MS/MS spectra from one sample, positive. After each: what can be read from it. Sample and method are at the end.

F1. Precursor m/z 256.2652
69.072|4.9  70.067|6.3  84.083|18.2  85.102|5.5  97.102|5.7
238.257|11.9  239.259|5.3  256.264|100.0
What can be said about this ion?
Ion formula C16H34NO+; adduct and structure open. A better scan would help confirm this. tR 524 s.

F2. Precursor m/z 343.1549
105.034|100.0(C7H5O+)  106.037|6.9  149.063|5.1  163.076|76.5(C10H11O2+ (C10H12O3 lost))  164.079|16.3
Identity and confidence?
[M+H]+ of C20H22O5; best candidate, uncertain: Di(propylene glycol) dibenzoate, CC(COCC(C)OC(=O)c1ccccc1)OC(=O)c1ccccc1. Class: Benzene and substituted derivatives. tR 492 s.
Chance of each structure for C20H22O5 [M+H]+: Di(propylene glycol) dibenzoate, CC(COCC(C)OC(=O)c1ccccc1)OC(=O)c1ccccc1 0.61; 2-(2-benzoyloxypropoxy)propyl benzoate, CC(COC(=O)c1ccccc1)OCC(C)OC(=O)c1ccccc1 0.11; 3-(3-benzoyloxypropoxy)propyl benzoate, O=C(OCCCOCCCOC(=O)c1ccccc1)c1ccccc1 0.10; 2-(1-benzoyloxypropan-2-yloxy)propyl benzoate, CC(COC(=O)c1ccccc1)OC(C)COC(=O)c1ccccc1 0.09; none of these 0.09

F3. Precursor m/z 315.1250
105.034|35.4(C7H5O+)  106.039|3.2  149.061|100.0(C9H9O2+ (C9H10O3 lost))  150.063|10.5
What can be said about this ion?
[M+H]+ of C18H18O5; probably Diethylene glycol dibenzoate, O=C(OCCOCCOC(=O)c1ccccc1)c1ccccc1 or a near isomer. tR 490 s.
Chance of each structure for C18H18O5 [M+H]+: Diethylene glycol dibenzoate, O=C(OCCOCCOC(=O)c1ccccc1)c1ccccc1 0.45; none of these 0.55

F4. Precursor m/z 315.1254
105.034|37.4(C7H5O+)  149.061|100.0(C9H9O2+ (C9H10O3 lost))  150.065|10.1
Identity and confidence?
[M+H]+ of C18H18O5; probably Diethylene glycol dibenzoate, O=C(OCCOCCOC(=O)c1ccccc1)c1ccccc1 or a near isomer. tR 522 s.
Chance of each structure for C18H18O5 [M+H]+: Diethylene glycol dibenzoate, O=C(OCCOCCOC(=O)c1ccccc1)c1ccccc1 0.45; none of these 0.55

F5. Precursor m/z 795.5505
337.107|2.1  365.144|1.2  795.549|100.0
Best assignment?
Best ion formula, uncertain: C39H80NaO14+. Another ion of the same compound would help confirm this. tR 437 s.

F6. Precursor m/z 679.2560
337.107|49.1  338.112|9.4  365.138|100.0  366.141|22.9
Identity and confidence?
Formula candidates: C33H43O15+ 0.19; C40H39O10+ 0.11. tR 534 s.

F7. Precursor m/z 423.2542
134.985|7.5(C3H4O4P+)  152.996|42.4(C3H6O5P+)  162.980|31.6(C4H4O5P+)  180.991|100.0(C4H6O6P+)  181.994|4.5
199.002|17.9  237.054|5.3(C8H14O6P+ (C12H26O lost))
Annotation?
[M+H]+ of C20H39O7P; best candidate, uncertain: dibutyl 2-dibutoxyphosphorylbutanedioate, CCCCOC(=O)CC(C(=O)OCCCC)P(=O)(OCCCC)OCCCC. A better scan would help confirm this. tR 450 s.
Chance of each structure for C20H39O7P [M+H]+: dibutyl 2-dibutoxyphosphorylbutanedioate, CCCCOC(=O)CC(C(=O)OCCCC)P(=O)(OCCCC)OCCCC 0.58; none of these 0.42

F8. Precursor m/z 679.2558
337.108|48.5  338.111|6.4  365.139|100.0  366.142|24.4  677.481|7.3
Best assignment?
Formula candidates: C33H43O15+ 0.17; C40H39O10+ 0.08; C31H44NaO15+ 0.08. tR 470 s.

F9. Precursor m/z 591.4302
337.105|5.1  411.366|100.0(C29H47O+ (C6H12O6 lost))  412.369|30.4  413.372|3.8  429.373|4.7(C29H49O2+ (C6H10O5 lost))
589.432|24.8
Identity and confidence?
Ion C35H59O7+, likely [M+H]+ of C35H58O7; structure open. A better scan would help confirm this. tR 481 s.
Chance of each structure for C35H58O7 [M+H]+: CCC(CCC(C)C1CCC2C3C(=O)C=C4CC(OC5OC(CO)C(O)C(O)C5O)CCC4(C)C3CCC12C)C(C)C 0.43; none of these 0.57

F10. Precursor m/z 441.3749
115.964|4.1  121.100|5.0(C9H13+)  123.120|7.1  149.096|6.9(C10H13O+)  175.151|5.1
189.163|4.9(C14H21+)  215.182|4.5(C16H23+)  287.236|13.8(C20H31O+ (C10H18O lost))  389.175|4.9  423.365|6.0(C30H47O+ (H2O lost))
438.510|11.1  439.507|4.1  441.376|100.0(C30H49O2+ precursor)
Annotation?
Best ion formula, uncertain: C30H49O2+. tR 536 s.
Chance of each structure for C30H48O2 [M+H]+: 11-oxo-beta-amyrin, CC1(C)CCC2(C)CCC3(C)C(=CC(=O)C4C5(C)CCC(O)C(C)(C)C5CCC43C)C2C1 0.10; none of these 0.90

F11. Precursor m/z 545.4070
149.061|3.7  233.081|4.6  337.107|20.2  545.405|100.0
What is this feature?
Best ion formula, uncertain: C28H58NaO8+. Another ion of the same compound would help confirm this. tR 481 s.

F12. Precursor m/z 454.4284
71.087|5.2(C5H11+)  85.102|7.2(C6H13+)  121.101|10.8(C9H13+)  138.128|55.3(C9H16N+)  149.062|9.9
166.123|33.7(C10H16NO+)  184.135|65.4(C10H18NO2+)  268.302|19.8(C18H38N+ (C10H18O3 lost))  270.318|100.0(C18H40N+ (C10H16O3 lost))  271.319|11.1
408.422|21.6(C27H54NO+ (CH2O2 lost))  436.418|30.2(C28H54NO2+ (H2O lost))  437.418|9.1  452.519|29.9
Annotation?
Tentatively 10-(octadecylamino)-10-oxodecanoic acid, CCCCCCCCCCCCCCCCCCNC(=O)CCCCCCCCC(=O)O or a related isomer (C28H55NO3, [M+H]+). Class: Fatty Acyls. A better scan would help confirm this. tR 554 s.
Chance of each structure for C28H55NO3 [M+H]+: 10-(octadecylamino)-10-oxodecanoic acid, CCCCCCCCCCCCCCCCCCNC(=O)CCCCCCCCC(=O)O 0.62; none of these 0.38

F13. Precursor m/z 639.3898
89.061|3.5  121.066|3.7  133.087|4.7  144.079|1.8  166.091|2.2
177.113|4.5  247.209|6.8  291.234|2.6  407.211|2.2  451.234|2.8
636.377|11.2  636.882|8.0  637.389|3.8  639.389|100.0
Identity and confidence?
By mass alone: 89.061 C4H9O2+. Commonly read as 89.061 (polyethylene glycol unit), though other structures fit. tR 420 s.

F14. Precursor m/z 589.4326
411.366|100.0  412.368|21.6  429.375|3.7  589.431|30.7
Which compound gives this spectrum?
Best ion formula, uncertain: C30H62NaO9+. Another ion of the same compound would help confirm this. tR 480 s.

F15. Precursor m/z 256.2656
88.077|15.8(C4H10NO+ (C12H24 lost))  102.093|15.2(C5H12NO+ (C11H22 lost))  116.105|4.5  256.266|100.0(C16H34NO+ precursor)
Annotation?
Tentatively Palmitamide, CCCCCCCCCCCCCCCC(N)=O or a related isomer (C16H33NO, [M+H]+). Class: Fatty Acyls. tR 469 s.
Chance of each structure for C16H33NO [M+H]+: Palmitamide, CCCCCCCCCCCCCCCC(N)=O 0.49; N-methylpentadecanamide, CCCCCCCCCCCCCCC(=O)NC 0.05; none of these 0.46

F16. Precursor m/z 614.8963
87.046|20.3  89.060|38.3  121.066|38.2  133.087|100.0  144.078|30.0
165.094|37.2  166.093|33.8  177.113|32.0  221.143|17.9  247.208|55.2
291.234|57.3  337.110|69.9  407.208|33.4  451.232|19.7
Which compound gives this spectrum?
By mass alone: 89.060 C4H9O2+, 87.046 C4H7O2+. Commonly read as 89.060 (polyethylene glycol unit), though other structures fit. tR 421 s.

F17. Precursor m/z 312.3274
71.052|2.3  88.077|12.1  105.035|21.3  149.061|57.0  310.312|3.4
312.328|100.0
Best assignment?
Ion formula C20H42NO+; adduct and structure open. A better scan would help confirm this. tR 533 s.

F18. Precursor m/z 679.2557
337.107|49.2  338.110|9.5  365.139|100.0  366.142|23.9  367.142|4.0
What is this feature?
Formula candidates: C40H39O10+ 0.21. tR 439 s.

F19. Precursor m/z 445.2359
177.030|6.1  179.069|22.4  259.035|22.5(C8H13NaO6P+ (C12H26O lost))  287.103|4.9(C11H21NaO5P+ (C9H18O2 lost))  315.098|26.7(C12H21NaO6P+ (C8H18O lost))
316.103|3.8  333.112|17.2(C12H23NaO7P+ (C8H16 lost))  343.167|5.9  371.163|5.4(C16H29NaO6P+ (C4H10O lost))  389.172|31.7(C16H31NaO7P+ (C4H8 lost))
390.178|6.5  443.338|100.0  445.236|72.4(C20H39NaO7P+ precursor)
Identity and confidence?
Best ion formula, uncertain: C20H39NaO7P+. A better scan would help confirm this. tR 449 s.

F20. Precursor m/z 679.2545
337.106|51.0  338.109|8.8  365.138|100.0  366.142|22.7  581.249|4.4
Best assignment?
Formula candidates: C40H39O10+ 0.20. tR 501 s.

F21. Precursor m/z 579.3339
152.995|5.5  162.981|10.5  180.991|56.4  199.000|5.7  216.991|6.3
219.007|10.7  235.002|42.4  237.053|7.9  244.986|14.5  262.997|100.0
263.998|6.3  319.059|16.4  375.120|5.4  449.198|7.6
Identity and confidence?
Best ion formula, uncertain: C28H52O10P+. A better scan would help confirm this. tR 497 s.

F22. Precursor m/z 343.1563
105.034|100.0(C7H5O+)  106.038|4.8  149.060|4.9(C9H9O2+ (C11H14O3 lost))  163.076|97.5(C10H11O2+ (C10H12O3 lost))  164.079|19.7
215.029|6.0
What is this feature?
[M+H]+ of C20H22O5; best candidate, uncertain: Di(propylene glycol) dibenzoate, CC(COCC(C)OC(=O)c1ccccc1)OC(=O)c1ccccc1. Class: Benzene and substituted derivatives. tR 458 s.
Chance of each structure for C20H22O5 [M+H]+: Di(propylene glycol) dibenzoate, CC(COCC(C)OC(=O)c1ccccc1)OC(=O)c1ccccc1 0.61; 2-(2-benzoyloxypropoxy)propyl benzoate, CC(COC(=O)c1ccccc1)OCC(C)OC(=O)c1ccccc1 0.11; 3-(3-benzoyloxypropoxy)propyl benzoate, O=C(OCCCOCCCOC(=O)c1ccccc1)c1ccccc1 0.10; 2-(1-benzoyloxypropan-2-yloxy)propyl benzoate, CC(COC(=O)c1ccccc1)OC(C)COC(=O)c1ccccc1 0.09; none of these 0.09

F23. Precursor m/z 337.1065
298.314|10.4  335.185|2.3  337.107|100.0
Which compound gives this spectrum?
Best ion formula, uncertain: C18H18NaO5+. A better scan would help confirm this. tR 545 s.

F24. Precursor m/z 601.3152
177.029|4.4(C4H11NaO4P+)  179.068|16.4(C8H12NaO3+)  259.037|15.3  315.100|49.4  337.108|7.8
443.182|6.7(C19H33NaO8P+ (C9H18O2 lost))  471.180|14.4(C20H33NaO9P+ (C8H18O lost))  499.245|13.2  501.264|6.8  527.243|19.2(C24H41NaO9P+ (C4H10O lost))
528.247|9.2  545.250|16.9(C24H43NaO10P+ (C4H8 lost))  546.255|4.6  601.315|100.0(C28H51NaO10P+ precursor)
What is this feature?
Ion C28H51NaO10P+, likely [M+Na]+ of C28H51O10P; structure open. tR 495 s.

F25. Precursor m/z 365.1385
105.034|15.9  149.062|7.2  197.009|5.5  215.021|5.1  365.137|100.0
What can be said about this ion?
Best ion formula, uncertain: C20H22NaO5+. A better scan would help confirm this. tR 422 s.

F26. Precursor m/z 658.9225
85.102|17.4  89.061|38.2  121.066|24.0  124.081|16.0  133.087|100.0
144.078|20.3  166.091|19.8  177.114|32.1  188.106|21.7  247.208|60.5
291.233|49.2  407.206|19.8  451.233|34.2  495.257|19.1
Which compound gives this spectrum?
By mass alone: 89.061 C4H9O2+, 85.102 C6H13+. Commonly read as 89.061 (polyethylene glycol unit), though other structures fit. tR 419 s.

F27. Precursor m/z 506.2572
83.050|3.6  85.030|3.6  105.071|100.0(C8H9+)  106.073|10.2  111.045|9.2(C6H7O2+)
119.050|17.2(C8H7O+)  121.065|10.6(C8H9O+)  129.056|10.0(C6H9O3+)  249.114|28.3(C14H17O4+)  250.112|4.5
391.155|3.4
Best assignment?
Tentatively Cc1ccc(C2OCC(C3OC(c4ccc(C)cc4)OC4COC(c5ccc(C)cc5)OC43)O2)cc1 or a related isomer (C30H32O6, [M+NH4]+). tR 461 s.
Chance of each structure for C30H32O6 [M+NH4]+: Cc1ccc(C2OCC(C3OC(c4ccc(C)cc4)OC4COC(c5ccc(C)cc5)OC43)O2)cc1 0.19; none of these 0.81

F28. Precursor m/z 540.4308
102.092|9.1(C5H12NO+)  123.118|17.8(C9H15+)  283.267|25.7(C18H35O2+)  284.270|3.1  340.324|100.0(C21H42NO2+)
341.327|25.2  366.340|5.1(C23H44NO2+ (C8H14O4 lost))  540.428|25.4(C31H58NO6+ precursor)
Identity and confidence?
Ion C31H58NO6+, likely [M+H]+ of C31H57NO6; structure open. Class: Fatty Acyls. tR 466 s.
Chance of each structure for C31H57NO6 [M+H]+: CCCCCCCCCCCCCCCC(=O)OCCN1C(C)(C)CC(OC(=O)CCC(=O)O)CC1(C)C (in silico) 0.23; none of these 0.77

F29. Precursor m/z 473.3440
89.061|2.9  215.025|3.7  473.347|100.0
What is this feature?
Best ion formula, uncertain: C24H50NaO7+. A better scan would help confirm this. tR 436 s.

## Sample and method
Acquired on: maXis
Method: C18 RP-UPLC maXis Impact positive mode
Run type: blank
Keywords: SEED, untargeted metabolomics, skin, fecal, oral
